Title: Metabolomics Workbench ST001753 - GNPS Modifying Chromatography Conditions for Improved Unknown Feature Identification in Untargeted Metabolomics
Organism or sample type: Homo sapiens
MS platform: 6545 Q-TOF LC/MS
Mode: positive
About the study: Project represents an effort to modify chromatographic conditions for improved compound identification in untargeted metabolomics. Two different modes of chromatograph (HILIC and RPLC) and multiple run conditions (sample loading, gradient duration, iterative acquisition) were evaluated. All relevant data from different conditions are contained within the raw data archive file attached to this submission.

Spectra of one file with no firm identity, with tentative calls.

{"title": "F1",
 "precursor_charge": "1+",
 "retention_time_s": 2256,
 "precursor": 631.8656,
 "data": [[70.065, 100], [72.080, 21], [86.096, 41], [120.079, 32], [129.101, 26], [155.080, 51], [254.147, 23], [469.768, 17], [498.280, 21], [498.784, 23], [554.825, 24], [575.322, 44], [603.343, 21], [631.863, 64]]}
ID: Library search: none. Formula: undetermined. Small ions: 86.096 C5H12N+, 72.080 C4H10N+, 70.065 C4H8N+. Often a marker: 86.096 (leucine or isoleucine immonium), 70.065 (proline immonium); isomers are possible.

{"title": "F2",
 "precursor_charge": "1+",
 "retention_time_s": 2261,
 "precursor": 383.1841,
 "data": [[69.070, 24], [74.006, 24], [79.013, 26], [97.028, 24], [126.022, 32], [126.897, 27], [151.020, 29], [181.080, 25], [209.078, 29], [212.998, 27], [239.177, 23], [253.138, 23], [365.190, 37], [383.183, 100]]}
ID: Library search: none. Formula: undetermined. Small ions: 69.070 C5H9+.

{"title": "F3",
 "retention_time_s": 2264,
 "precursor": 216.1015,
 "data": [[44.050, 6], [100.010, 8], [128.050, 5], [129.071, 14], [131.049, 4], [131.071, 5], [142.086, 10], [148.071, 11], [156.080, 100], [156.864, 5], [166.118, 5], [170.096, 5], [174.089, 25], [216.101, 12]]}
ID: Ion C13H14NO2+, likely [M+H]+ of C13H13NO2; structure open. Estimated probability 0.87.
Peak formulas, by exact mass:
  44.050 = C2H6N+ loss of C11H8O2
  128.050 = C9H6N+ loss of C4H8O2
  129.071 = C10H9+ loss of C3H5NO2
  131.049 = C9H7O+ loss of C4H7NO
  156.080 = C11H10N+ loss of C2H4O2
  170.096 = C12H12N+ loss of CH2O2
  216.101 = precursor

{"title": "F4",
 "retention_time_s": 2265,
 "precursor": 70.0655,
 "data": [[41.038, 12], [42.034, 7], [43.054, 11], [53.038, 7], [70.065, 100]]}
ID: Ion C4H8N+, likely [M+H]+ of C4H7N; structure open. Estimated probability 0.85.
Peak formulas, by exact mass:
  41.038 = C3H5+ loss of CH3N
  42.034 = C2H4N+ loss of C2H4
  43.054 = C3H7+ loss of HCN
  53.038 = C4H5+ loss of NH3
  70.065 = precursor

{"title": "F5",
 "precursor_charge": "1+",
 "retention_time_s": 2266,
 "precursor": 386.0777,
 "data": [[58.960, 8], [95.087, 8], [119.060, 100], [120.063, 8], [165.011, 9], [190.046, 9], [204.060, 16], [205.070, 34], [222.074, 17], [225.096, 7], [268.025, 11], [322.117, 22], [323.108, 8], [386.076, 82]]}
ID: Tentatively Cc1c(OCC(F)(F)F)ccnc1CS(=O)(=O)c1nc2ccccc2[nH]1 (C16H14F3N3O3S, [M+H]+). Estimated probability 0.56.
Structure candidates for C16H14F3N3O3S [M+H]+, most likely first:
  Cc1c(OCC(F)(F)F)ccnc1CS(=O)(=O)c1nc2ccccc2[nH]1 (0.56)
  Cc1c(OCC(F)(F)F)cc[n+]([O-])c1CS(=O)c1nc2ccccc2[nH]1 (0.09)
  Cc1c(OCC(F)(F)F)ccnc1CS(=O)c1nc2ccc(O)cc2[nH]1 (0.06)
  [O-][n+]1ccc(OCC(F)(F)F)c(CO)c1CSc1nc2ccccc2[nH]1 (in silico) (0.03)
  not listed (0.26)
Peak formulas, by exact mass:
  119.060 = C7H7N2+
  322.117 = C16H15F3N3O+ loss of O2S
  386.076 = precursor

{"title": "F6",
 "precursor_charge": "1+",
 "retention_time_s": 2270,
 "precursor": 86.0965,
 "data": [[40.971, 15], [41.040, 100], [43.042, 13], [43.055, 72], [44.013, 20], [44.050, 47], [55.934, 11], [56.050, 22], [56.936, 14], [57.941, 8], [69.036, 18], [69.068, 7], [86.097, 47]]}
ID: Ion C5H12N+, likely [M+H]+ of C5H11N; structure open. Estimated probability 0.84.
Structure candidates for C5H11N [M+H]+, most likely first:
  1-propylaziridine, CCCN1CC1 (0.05)
  3-methylbutan-1-imine, CC(C)CC=N (0.05)
  pentan-2-imine, CCCC(C)=N (0.04)
  not listed (0.86)
Peak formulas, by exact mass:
  41.040 = C3H5+ loss of C2H7N
  43.055 = C3H7+ loss of C2H5N
  44.050 = C2H6N+ loss of C3H6
  56.050 = C3H6N+ loss of C2H6
  86.097 = precursor

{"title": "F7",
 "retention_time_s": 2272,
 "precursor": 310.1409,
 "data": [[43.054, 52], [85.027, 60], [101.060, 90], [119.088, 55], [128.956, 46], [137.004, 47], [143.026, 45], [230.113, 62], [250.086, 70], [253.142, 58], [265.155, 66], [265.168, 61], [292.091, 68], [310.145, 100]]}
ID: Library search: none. Formula: undetermined. Small ions: 43.054 C3H7+.

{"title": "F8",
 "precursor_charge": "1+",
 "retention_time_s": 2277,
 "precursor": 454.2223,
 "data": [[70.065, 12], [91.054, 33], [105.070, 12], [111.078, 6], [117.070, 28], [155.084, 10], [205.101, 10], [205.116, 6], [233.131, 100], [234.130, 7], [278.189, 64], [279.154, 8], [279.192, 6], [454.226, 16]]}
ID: Likely C[N+](C)(CCC=C1c2ccccc2CCc2ccccc21)C1OC(C(=O)[O-])C(O)C(O)C1O (C26H31NO6, [M+H]+). Estimated probability 0.74.
Structure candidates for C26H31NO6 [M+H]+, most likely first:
  C[N+](C)(CCC=C1c2ccccc2CCc2ccccc21)C1OC(C(=O)[O-])C(O)C(O)C1O (0.74)
  not listed (0.26)
Peak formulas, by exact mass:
  70.065 = C4H8N+
  91.054 = C7H7+ benzyl/tropylium
  105.070 = C8H9+
  117.070 = C9H9+
  205.101 = C16H13+ (piece *C=C1c2ccccc2CCc2ccccc21)
  233.131 = C18H17+ (piece *CCC=C1c2ccccc2CCc2ccccc21)
  278.189 = C20H24N+ loss of C6H8O6
  454.226 = precursor

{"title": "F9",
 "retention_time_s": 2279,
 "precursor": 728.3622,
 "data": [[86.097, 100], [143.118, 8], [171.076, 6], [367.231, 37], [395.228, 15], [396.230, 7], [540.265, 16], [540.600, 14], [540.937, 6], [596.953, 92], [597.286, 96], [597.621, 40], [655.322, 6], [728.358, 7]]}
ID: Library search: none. Formula: undetermined. Small ions: 86.097 C5H12N+. Often a marker: 86.097 (leucine or isoleucine immonium); isomers are possible.

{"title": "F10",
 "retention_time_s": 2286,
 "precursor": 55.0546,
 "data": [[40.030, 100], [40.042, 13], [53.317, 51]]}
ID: Ion formula C4H7+; adduct and structure open. May be an in-source fragment. Estimated probability 0.92.

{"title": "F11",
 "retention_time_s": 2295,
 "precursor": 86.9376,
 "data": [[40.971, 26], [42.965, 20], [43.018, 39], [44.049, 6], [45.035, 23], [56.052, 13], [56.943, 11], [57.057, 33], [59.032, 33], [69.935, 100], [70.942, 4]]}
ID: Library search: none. Formula: undetermined.

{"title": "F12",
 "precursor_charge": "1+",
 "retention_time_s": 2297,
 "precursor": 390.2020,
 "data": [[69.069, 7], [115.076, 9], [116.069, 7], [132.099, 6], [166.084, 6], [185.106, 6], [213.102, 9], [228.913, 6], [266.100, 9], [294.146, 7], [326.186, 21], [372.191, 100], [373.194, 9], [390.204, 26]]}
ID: Tentative composition C20H28N3O5+. Estimated probability 0.88.
Peak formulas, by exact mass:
  69.069 = C5H9+
  116.069 = C5H10NO2+
  185.106 = C12H13N2+
  213.102 = C13H13N2O+ loss of C7H15NO4
  266.100 = C13H16NO5+ loss of C7H12N2
  326.186 = C19H24N3O2+ loss of CH2O2 + H2O
  372.191 = C20H26N3O4+ loss of H2O
  390.204 = precursor

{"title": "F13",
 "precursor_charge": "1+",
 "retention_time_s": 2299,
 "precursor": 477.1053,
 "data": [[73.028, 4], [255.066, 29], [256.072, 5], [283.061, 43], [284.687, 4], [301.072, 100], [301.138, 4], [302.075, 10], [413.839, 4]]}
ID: [M+H]+ of C22H21ClN2O8; a weak lead is CN1C(=O)C(OC2OC(C(=O)O)C(O)C(O)C2O)N=C(c2ccccc2)c2cc(Cl)ccc21 or something close to it. Estimated probability 0.63.
Structure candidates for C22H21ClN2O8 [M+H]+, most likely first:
  CN1C(=O)C(OC2OC(C(=O)O)C(O)C(O)C2O)N=C(c2ccccc2)c2cc(Cl)ccc21 (0.63)
  not listed (0.37)
Peak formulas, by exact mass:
  73.028 = C3H5O2+
  301.072 = C16H14ClN2O2+ loss of C6H8O6

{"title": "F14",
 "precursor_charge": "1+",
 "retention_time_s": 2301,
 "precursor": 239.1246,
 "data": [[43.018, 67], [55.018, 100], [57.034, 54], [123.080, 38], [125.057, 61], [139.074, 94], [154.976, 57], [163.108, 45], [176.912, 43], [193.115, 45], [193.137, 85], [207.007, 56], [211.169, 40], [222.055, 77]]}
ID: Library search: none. Formula: undetermined. Small ions: 57.034 C3H5O+, 55.018 C3H3O+, 43.018 C2H3O+.

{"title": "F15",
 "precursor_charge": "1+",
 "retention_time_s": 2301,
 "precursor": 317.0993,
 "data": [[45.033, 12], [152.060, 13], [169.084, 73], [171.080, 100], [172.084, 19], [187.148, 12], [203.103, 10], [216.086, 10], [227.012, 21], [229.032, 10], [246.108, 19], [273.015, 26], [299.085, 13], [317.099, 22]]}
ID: Tentative composition C15H18NaO6+. Estimated probability 0.64.
Peak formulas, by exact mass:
  45.033 = C2H5O+
  169.084 = C7H14NaO3+ loss of C8H4O3
  171.080 = C12H11O+ loss of C3H7NaO5
  203.103 = C11H16NaO2+ loss of C4H2O4
  317.099 = precursor

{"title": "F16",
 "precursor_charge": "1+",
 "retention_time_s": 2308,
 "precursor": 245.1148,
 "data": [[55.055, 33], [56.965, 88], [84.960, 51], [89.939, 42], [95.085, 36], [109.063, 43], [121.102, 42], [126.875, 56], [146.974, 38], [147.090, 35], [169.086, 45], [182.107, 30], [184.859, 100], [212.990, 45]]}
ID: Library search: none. Formula: undetermined. Small ions: 121.102 C9H13+, 55.055 C4H7+.

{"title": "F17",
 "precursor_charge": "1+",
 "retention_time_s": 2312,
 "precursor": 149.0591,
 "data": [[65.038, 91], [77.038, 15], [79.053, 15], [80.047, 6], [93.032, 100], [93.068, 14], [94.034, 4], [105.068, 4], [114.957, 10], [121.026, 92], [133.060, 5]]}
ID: Tentative composition C9H9O2+. This ion alone may not settle the call.

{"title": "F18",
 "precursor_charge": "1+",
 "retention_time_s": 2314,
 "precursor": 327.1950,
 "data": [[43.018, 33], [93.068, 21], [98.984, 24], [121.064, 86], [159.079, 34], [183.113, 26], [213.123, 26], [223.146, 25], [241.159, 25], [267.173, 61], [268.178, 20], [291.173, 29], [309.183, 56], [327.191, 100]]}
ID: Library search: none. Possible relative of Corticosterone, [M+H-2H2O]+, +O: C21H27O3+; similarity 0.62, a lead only. Formula candidates: C14H32O6P+ 0.23. Losses from the precursor: H2O to 309.183, 2 H2O to 291.173, C2H4O2 to 267.173. Small ions: 43.018 C2H3O+.

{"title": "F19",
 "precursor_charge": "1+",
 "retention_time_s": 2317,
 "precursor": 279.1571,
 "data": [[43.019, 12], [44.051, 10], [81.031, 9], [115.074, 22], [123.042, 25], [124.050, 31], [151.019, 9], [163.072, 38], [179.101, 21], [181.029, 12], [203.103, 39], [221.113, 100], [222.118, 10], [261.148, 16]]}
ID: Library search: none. Formula candidates: C14H24NaO4+ 0.11. Small ions: 43.019 C2H3O+.

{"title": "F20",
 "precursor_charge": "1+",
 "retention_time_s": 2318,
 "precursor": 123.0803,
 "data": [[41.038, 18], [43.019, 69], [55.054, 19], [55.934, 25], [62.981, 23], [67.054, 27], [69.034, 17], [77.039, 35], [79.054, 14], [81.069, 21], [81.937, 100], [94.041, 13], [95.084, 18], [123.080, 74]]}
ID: Ion C8H11O+, likely [M+H]+ of C8H10O; structure open. Estimated probability 0.78.
Peak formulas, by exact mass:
  41.038 = C3H5+ loss of C5H6O
  43.019 = C2H3O+ loss of C6H8
  55.054 = C4H7+ loss of C4H4O
  67.054 = C5H7+ loss of C3H4O
  69.034 = C4H5O+ loss of C4H6
  77.039 = C6H5+ loss of C2H6O
  79.054 = C6H7+ loss of C2H4O
  81.069 = C6H9+ loss of C2H2O
  94.041 = C6H6O+•
  95.084 = C7H11+ loss of CO
  123.080 = precursor

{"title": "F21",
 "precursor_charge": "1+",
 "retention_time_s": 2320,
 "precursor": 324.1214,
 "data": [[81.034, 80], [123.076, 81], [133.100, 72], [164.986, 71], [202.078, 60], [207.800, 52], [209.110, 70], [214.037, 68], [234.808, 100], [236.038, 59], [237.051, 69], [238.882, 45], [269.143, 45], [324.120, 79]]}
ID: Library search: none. Formula: undetermined. Small ions: 81.034 C5H5O+.

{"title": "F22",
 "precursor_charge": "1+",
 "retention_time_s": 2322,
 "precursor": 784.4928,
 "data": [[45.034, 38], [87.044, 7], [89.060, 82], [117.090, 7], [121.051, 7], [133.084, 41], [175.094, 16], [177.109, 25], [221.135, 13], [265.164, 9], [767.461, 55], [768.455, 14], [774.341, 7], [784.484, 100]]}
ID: Likely HO-PEG17-OH, OCCOCCOCCOCCOCCOCCOCCOCCOCCOCCOCCOCCOCCOCCOCCOCCOCCO (C34H70O18, [M+NH4]+). Class: Organooxygen compounds. Estimated probability 0.74.
Structure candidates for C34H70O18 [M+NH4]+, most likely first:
  HO-PEG17-OH, OCCOCCOCCOCCOCCOCCOCCOCCOCCOCCOCCOCCOCCOCCOCCOCCOCCO (0.74)
  not listed (0.26)
Peak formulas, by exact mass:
  45.034 = C2H5O+
  87.044 = C4H7O2+
  89.060 = C4H9O2+ (piece *CCOCCO)
  117.090 = C6H13O2+
  121.051 = C4H9O4+
  133.084 = C6H13O3+ (piece *CCOCCOCCO)
  265.164 = C12H25O6+ (piece *CCOCCOCCOCCOCCOCCO)
  767.461 = C34H71O18+ loss of NH3
  768.455 = C33H70NO18+ loss of CH4
  784.484 = precursor

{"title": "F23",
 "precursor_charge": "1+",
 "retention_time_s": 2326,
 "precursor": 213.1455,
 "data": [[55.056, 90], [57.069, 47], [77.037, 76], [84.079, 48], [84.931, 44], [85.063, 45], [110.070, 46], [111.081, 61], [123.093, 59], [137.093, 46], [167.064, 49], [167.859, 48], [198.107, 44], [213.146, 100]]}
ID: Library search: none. Formula: undetermined. Small ions: 57.069 C4H9+.

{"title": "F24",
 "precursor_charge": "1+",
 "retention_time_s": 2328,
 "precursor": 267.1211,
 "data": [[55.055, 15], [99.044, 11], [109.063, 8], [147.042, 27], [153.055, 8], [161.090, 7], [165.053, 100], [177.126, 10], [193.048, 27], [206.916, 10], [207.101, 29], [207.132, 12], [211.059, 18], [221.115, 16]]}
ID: Ion C14H19O5+, likely [M+H]+ of C14H18O5; structure open. Estimated probability 0.74.
Peak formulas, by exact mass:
  99.044 = C5H7O2+ loss of C9H12O3
  109.063 = C7H9O+ loss of C7H10O4
  153.055 = C8H9O3+ loss of C6H10O2
  165.053 = C9H9O3+ loss of C5H10O2
  177.126 = C12H17O+ loss of C2H2O4
  193.048 = C10H9O4+ loss of C4H10O
  207.101 = C12H15O3+ loss of C2H4O2
  211.059 = C10H11O5+ loss of C4H8

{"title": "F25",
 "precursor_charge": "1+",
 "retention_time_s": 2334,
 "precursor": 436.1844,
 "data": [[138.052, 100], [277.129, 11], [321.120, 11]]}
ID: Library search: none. Formula candidates: C17H31N3O8P+ 0.19.

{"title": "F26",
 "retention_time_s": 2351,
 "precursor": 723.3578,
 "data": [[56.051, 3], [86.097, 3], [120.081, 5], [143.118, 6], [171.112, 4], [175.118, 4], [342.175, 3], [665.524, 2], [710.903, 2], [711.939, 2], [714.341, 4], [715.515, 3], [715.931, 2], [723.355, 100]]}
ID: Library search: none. Formula: undetermined. Small ions: 120.081 C8H10N+, 86.097 C5H12N+, 56.051 C3H6N+. Often a marker: 120.081 (phenylalanine immonium), 86.097 (leucine or isoleucine immonium); isomers are possible.

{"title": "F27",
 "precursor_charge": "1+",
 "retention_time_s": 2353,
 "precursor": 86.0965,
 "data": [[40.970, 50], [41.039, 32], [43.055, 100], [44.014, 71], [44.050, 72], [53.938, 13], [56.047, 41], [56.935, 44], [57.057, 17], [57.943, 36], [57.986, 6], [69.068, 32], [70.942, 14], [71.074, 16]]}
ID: Tentative composition C5H12N+. This spectrum alone may not be enough to confirm it.

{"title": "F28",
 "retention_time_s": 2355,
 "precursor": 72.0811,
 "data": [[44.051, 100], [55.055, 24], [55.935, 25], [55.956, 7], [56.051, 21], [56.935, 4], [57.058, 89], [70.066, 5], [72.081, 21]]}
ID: Tentative composition C4H10N+. Estimated probability 0.64.
Peak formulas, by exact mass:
  44.051 = C2H6N+ loss of C2H4
  55.055 = C4H7+ loss of NH3
  72.081 = precursor

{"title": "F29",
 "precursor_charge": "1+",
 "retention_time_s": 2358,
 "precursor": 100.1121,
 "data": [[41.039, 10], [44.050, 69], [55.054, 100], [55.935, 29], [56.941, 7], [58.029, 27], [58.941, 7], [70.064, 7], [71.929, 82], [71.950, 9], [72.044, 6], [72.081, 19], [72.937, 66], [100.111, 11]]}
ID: Ion C6H14N+, likely [M+H]+ of C6H13N; structure open.
